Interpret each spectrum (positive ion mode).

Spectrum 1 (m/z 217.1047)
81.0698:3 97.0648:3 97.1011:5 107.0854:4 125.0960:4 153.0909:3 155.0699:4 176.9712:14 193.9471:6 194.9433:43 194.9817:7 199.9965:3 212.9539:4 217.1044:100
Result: Fragments with one fitting formula: 155.0699 C8H11O3+, 107.0854 C8H11+, 81.0698 C6H9+. Retention time: 2.5 min.

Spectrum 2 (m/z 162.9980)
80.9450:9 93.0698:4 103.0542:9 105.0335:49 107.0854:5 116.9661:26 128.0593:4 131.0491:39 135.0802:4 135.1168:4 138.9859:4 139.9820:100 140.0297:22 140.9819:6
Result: Likely inorganic or metal-containing ion. A better scan would help confirm this. Retention time: 2.6 min.

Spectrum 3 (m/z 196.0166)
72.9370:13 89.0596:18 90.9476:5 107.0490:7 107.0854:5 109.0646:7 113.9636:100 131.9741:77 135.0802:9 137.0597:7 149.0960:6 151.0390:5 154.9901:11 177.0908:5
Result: Likely iron adduct ion: FeC6H10N3O+. Retention time: 2.7 min.

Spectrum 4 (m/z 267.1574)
59.0494:4[C3H7O+] 89.0596:7[C4H9O2+] 99.0441:6[C5H7O2+] 109.0647:4[C7H9O+] 123.0802:3[C8H11O+] 149.0959:3[C10H13O+] 167.1065:5[C10H15O2+] 173.0962:3 191.1067:4 209.1163:17 231.1382:4 249.1114:4 249.1479:8 267.1567:100[precursor]
Result: Tentative composition C13H24NaO4+. This spectrum alone may not be enough to confirm it. Retention time: 2.6 min.

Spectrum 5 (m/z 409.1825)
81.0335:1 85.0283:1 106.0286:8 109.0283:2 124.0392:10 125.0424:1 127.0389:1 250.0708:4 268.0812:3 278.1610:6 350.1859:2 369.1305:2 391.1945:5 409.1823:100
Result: Tentative composition C16H34KO9+. Another ion of the same compound would help confirm this. Retention time: 2.7 min.

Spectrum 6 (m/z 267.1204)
89.0597:4[C4H9O2+] 99.0439:8[C5H7O2+] 105.0335:23[C7H5O+] 123.0439:4[C7H7O2+] 123.0803:6[C8H11O+] 125.0596:5[C7H9O2+] 167.1064:4[C10H15O2+] 191.1065:5[C12H15O2+ (H5NaO3 lost)] 209.1170:13[C12H17O3+ (H3NaO2 lost)] 231.1383:6 244.8858:7 249.1101:6[C12H18NaO4+ (H2O lost)] 249.1481:12 267.1202:100[precursor]
Result: Likely formula C12H20O5 ([M+Na]+, ion C12H20NaO5+). A better scan would help confirm this. Retention time: 2.4 min.

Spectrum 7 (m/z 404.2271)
85.0283:59[C4H5O2+] 87.0440:41[C4H7O2+] 89.0597:11[C4H9O2+] 109.1012:11[C8H13+] 121.1011:6[C9H13+] 123.1167:100[C9H15+] 124.1199:6 131.0705:6[C6H11O3+] 147.1167:15[C11H15+] 149.0958:8[C10H13O+] 175.0962:6[C8H15O4+] 189.1271:25[C13H17O+] 207.1378:71[C13H19O2+] 225.1479:20[C13H21O3+]
Result: Tentatively CC(=O)C=C(O)C1=C(C)CC(OC2OC(CO)C(O)C(O)C2O)CC1(C)C or a related isomer (C19H30O8, [M+NH4]+). Likely class: Prenol lipids. Retention time: 2.5 min.
Chance of each structure for C19H30O8 [M+NH4]+: CC(=O)C=C(O)C1=C(C)CC(OC2OC(CO)C(O)C(O)C2O)CC1(C)C 30%; CC(=O)C=CC12OC1(C)CC(OC1OC(CO)C(O)C(O)C1O)CC2(C)C 5%; Citroside A, CC(=O)C=C=C1C(C)(C)CC(O)CC1(C)OC1OC(CO)C(O)C(O)C1O 4%; something else 61%

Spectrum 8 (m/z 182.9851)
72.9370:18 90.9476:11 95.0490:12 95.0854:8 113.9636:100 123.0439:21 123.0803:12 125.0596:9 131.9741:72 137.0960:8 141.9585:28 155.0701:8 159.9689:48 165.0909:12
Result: Likely iron adduct ion: FeC5H7N2O2+. A better scan would help confirm this. Retention time: 2.4 min.

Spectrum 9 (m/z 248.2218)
57.0701:8[C4H9+] 88.0757:7[C4H10NO+] 106.0862:100[C4H12NO2+] 124.0868:5 224.9270:9 248.2217:19[precursor]
Result: Likely formula C13H29NO3 ([M+H]+, ion C13H30NO3+). Likely class: Organonitrogen compounds. Retention time: 2.4 min.

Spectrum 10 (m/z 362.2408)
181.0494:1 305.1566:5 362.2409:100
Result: Tentative composition C18H33N3NaO3+. Another ion of the same compound would help confirm this. Retention time: 2.5 min.

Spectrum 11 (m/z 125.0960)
55.0545:13[C4H7+ (C4H6O lost)] 69.0335:12[C4H5O+ (C4H8 lost)] 79.0541:23[C6H7+ (C2H6O lost)] 80.0494:13 81.0698:19[C6H9+ (C2H4O lost)] 83.0490:58[C5H7O+ (C3H6 lost)] 84.9596:38 97.0284:15 97.0647:25[C6H9O+ (C2H4 lost)] 102.9701:12 107.0854:67[C8H11+ (H2O lost)] 108.0441:8 111.0440:13 125.0960:100[precursor]
Result: Likely formula C8H12O ([M+H]+, ion C8H13O+). Retention time: 2.7 min.

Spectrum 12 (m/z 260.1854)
95.0490:13[C6H7O+] 95.0854:36[C7H11+] 97.0645:17[C6H9O+] 99.0440:14[C5H7O2+] 111.0804:22[C7H11O+] 113.0596:14[C6H9O2+] 114.0912:100 123.0804:30[C8H11O+] 151.0751:16 159.1019:17[C8H15O3+] 172.9422:13 179.1062:16[C11H15O2+ (C2H11NO2 lost)] 225.1129:14 243.1215:28
Result: Tentative composition C13H26NO4+. Retention time: 2.5 min.

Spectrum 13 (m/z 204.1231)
60.0446:10 81.0699:11[C6H9+] 95.0854:12[C7H11+] 116.9659:7 123.0803:70[C8H11O+ (CH7NO3 lost)] 139.9820:100 140.9822:7 141.0909:29[C8H13O2+ (CH5NO2 lost)] 145.0645:6 145.1010:5 151.0754:18[C9H11O2+ (2 H2O + NH3 lost)] 162.9979:14 169.0857:28[C9H13O3+ (H2O + NH3 lost)] 187.0964:78[C9H15O4+ (NH3 lost)]
Result: Likely formula C9H14O4 ([M+NH4]+, ion C9H18NO4+). Retention time: 2.5 min.

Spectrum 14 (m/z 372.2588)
87.0439:9[C4H7O2+] 89.0596:100[C4H9O2+] 99.0439:10[C5H7O2+] 103.0389:49[C4H7O3+] 103.0753:5[C5H11O2+] 117.0545:7[C5H9O3+] 133.0858:78[C6H13O3+] 147.0650:8[C6H11O4+] 177.1120:19[C8H17O4+] 279.1436:6 283.1754:5[C12H27O7+ (C4H11NO lost)] 327.2009:64[C14H31O8+ (C2H7N lost)] 328.2047:7 372.2590:11[precursor]
Result: Likely formula C16H34O8 ([M+NH4]+, ion C16H38NO8+). Retention time: 2.5 min.
Chance of each structure for C16H34O8 [M+NH4]+: CCOCCOCCOCCOCCOCCOCCOCCO 13%; something else 87%

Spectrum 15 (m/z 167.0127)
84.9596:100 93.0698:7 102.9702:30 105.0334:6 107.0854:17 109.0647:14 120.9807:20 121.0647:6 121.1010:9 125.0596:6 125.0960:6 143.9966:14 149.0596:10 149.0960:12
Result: Likely inorganic or metal-containing ion. A better scan would help confirm this. Retention time: 2.6 min.

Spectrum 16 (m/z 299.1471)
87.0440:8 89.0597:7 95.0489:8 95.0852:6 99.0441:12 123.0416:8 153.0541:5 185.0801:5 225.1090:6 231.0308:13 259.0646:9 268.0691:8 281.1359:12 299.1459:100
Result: Mass differences fit H2O to 281.1359. Fragments with one fitting formula: 153.0541 C8H9O3+, 99.0441 C5H7O2+, 95.0852 C7H11+, 95.0489 C6H7O+, 89.0597 C4H9O2+, 87.0440 C4H7O2+. Retention time: 2.5 min.

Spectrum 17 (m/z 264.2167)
71.0491:29[C4H7O+] 85.0648:26[C5H9O+] 93.0697:26[C7H9+] 95.0852:21[C7H11+] 99.0441:28[C5H7O2+] 134.0444:25 183.1379:100[C11H19O2+ (C2H11NO2 lost)] 185.1147:58 201.1481:88[C11H21O3+ (C2H9NO lost)] 205.0858:29 205.1220:20 207.1010:27 218.0659:44 247.1327:24
Result: Tentative composition C13H30NO4+. Retention time: 2.3 min.

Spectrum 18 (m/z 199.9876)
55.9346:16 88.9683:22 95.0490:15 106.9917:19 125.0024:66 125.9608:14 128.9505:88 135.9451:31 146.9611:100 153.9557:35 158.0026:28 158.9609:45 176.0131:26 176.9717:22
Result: Likely iron adduct ion: FeC5H8N2O3+. Retention time: 2.3 min.

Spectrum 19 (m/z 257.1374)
57.0337:9[C3H5O+] 99.0440:14[C5H7O2+] 105.0699:12[C8H9+] 123.0805:9[C8H11O+] 133.0647:65[C9H9O+] 137.0596:100[C8H9O2+] 140.0681:56 163.0751:8[C10H11O2+ (C3H10O3 lost)] 165.0909:40[C10H13O2+ (C3H8O3 lost)] 183.1014:10[C10H15O3+ (C3H6O2 lost)] 221.1175:8[C13H17O3+ (2 H2O lost)] 234.9514:38 239.1264:20 257.1367:43[precursor]
Result: Tentative composition C13H21O5+. Retention time: 2.4 min.
Chance of each structure for C13H20O5 [M+H]+: 2-[4-(3-Hydroxypropyl)-2-methoxyphenoxy]-1,3-propanediol, COc1cc(CCCO)ccc1OC(CO)CO 42%; something else 58%

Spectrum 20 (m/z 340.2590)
87.0440:9[C4H7O2+] 89.0596:20 96.0806:18[C6H10N+] 103.0389:25[C4H7O3+] 113.1071:8[C6H13N2+] 114.0912:19[C6H12NO+] 133.0858:12 209.1646:46[C12H21N2O+] 210.1675:3 226.1913:6[C12H24N3O+] 227.1751:21[C12H23N2O2+] 322.2484:95[C18H32N3O2+ (H2O lost)] 323.2519:11 340.2588:100[precursor]
Result: Likely formula C18H33N3O3 ([M+H]+, ion C18H34N3O3+). Retention time: 2.5 min.
Chance of each structure: O=C1CCCCCNC(=O)CCCCCNC(=O)CCCCCN1 as [M+H]+ 47%; 6-[6-(6-aminohexanoylamino)hexanoylamino]hexanoic acid, NCCCCCC(=O)NCCCCCC(=O)NCCCCCC(=O)O as [M+H-H2O]+ 9%; something else 44%

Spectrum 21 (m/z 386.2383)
87.0440:29[C4H7O2+] 89.0596:64[C4H9O2+] 95.0854:31[C7H11+] 103.0389:100[C4H7O3+] 113.0598:18[C6H9O2+] 123.0802:21[C8H11O+] 133.0858:66[C6H13O3+] 135.1170:17[C10H15+] 147.0652:18[C6H11O4+] 149.0957:24[C10H13O+] 189.1275:22[C13H17O+] 207.1380:49[C13H19O2+] 254.1499:24 341.1803:88[C14H29O9+ (C2H7N lost)]
Result: Likely formula C16H32O9 ([M+NH4]+, ion C16H36NO9+). Retention time: 2.4 min.
Chance of each structure for C16H32O9 [M+NH4]+: CCOC(=O)COCCOCCOCCOCCOCCOCCO 15%; something else 85%

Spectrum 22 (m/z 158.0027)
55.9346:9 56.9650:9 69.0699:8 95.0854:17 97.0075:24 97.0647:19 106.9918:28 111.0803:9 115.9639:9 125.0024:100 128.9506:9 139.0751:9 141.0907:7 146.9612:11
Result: No annotation. Retention time: 2.5 min.

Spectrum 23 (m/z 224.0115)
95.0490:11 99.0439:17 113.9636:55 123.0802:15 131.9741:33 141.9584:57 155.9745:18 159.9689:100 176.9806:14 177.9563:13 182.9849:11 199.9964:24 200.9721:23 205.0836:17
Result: Likely iron adduct ion: FeC7H10N3O2+. Retention time: 2.6 min.

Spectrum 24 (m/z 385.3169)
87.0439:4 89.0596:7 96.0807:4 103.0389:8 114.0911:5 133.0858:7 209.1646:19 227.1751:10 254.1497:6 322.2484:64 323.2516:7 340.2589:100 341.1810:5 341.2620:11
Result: Mass differences fit C2H7N to 340.2589. Fragments with one fitting formula: 133.0858 C6H13O3+, 114.0911 C6H12NO+, 103.0389 C4H7O3+, 89.0596 C4H9O2+. Candidate ion formulas, none certain: C20H41N4O3+ 0.34. Retention time: 2.5 min.

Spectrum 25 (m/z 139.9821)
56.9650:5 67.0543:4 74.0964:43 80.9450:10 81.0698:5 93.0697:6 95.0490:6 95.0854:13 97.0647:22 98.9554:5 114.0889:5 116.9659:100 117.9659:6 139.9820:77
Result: Likely inorganic or metal-containing ion. A better scan would help confirm this. Retention time: 2.6 min.

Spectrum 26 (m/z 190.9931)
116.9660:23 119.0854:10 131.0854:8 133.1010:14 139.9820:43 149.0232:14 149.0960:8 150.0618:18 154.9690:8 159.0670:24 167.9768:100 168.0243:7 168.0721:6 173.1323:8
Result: Likely inorganic or metal-containing ion. Retention time: 2.7 min.

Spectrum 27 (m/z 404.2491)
59.0493:4[C3H7O+] 73.0283:4[C3H5O2+] 87.0440:100[C4H7O2+] 89.0596:26[C4H9O2+] 103.0389:6[C4H7O3+] 113.0597:10[C6H9O2+] 123.1165:4[C9H15+] 131.0703:15[C6H11O3+] 133.0858:14[C6H13O3+] 157.0855:5[C8H13O3+] 175.0964:10[C8H15O4+] 207.1377:4[C13H19O2+] 219.1221:5[C10H19O5+] 351.2009:9[C16H31O8+ (2 H2O + NH3 lost)]
Result: Tentative composition C16H38NO10+. Another ion of the same compound would help confirm this. Retention time: 2.6 min.

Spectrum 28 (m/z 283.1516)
81.0700:1 89.0596:3[C4H9O2+] 95.0490:1[C6H7O+] 95.0854:1 99.0441:1[C5H7O2+] 109.0648:1 123.0804:1 133.0858:2[C6H13O3+] 205.1217:1 247.1321:1 265.1409:19[C13H22NaO4+ (H2O lost)] 266.1449:2 283.1511:100[precursor]
Result: Likely formula C13H24O5 ([M+Na]+, ion C13H24NaO5+). Retention time: 2.6 min.

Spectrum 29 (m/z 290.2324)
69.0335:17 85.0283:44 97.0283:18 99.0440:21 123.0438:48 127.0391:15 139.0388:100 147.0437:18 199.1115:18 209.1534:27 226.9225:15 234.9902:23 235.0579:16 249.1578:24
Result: Tentative composition C15H32NO4+. Retention time: 2.7 min.

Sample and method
Source given for the study: built environment
Acquired on: Q Exactive
This injection: setting: office building; surface location: floor_addIfOfficeOrLab; method: C18 positive ESI Q Exactive Plus; extract: 50% ethanol; material: vinyl surface swab
Project: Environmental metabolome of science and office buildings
